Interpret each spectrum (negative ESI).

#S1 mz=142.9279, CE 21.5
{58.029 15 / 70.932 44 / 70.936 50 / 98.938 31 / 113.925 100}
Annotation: Reads as inorganic or metal-containing ion. The spectrum may be mixed. RT 859 s.

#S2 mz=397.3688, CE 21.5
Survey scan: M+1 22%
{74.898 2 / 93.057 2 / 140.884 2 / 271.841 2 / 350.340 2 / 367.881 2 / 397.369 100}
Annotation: The ion is C25H49O3-. This scan alone may not settle the call. RT 859 s.

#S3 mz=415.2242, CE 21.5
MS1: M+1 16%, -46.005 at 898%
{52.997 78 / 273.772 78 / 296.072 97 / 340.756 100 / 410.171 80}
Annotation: Ion formula probably C23H31N2O5-. This ion alone may not settle the call. Much of the strong signal is not assigned to this ion. RT 859 s.

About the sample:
Organism or sample type: Solanum lycopersicum
Mass spectrometer: Thermo Q Exactive Plus Orbitrap
Preparation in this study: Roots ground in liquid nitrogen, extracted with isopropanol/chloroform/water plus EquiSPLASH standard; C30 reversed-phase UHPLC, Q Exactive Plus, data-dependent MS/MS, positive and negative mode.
Sample metadata: method: C30 reversed phase, negative mode; treatment: hypoxia (48 h waterlogging); strain: Moneymaker; extract: isopropanol/chloroform/methanol lipid extraction; material: roots
Data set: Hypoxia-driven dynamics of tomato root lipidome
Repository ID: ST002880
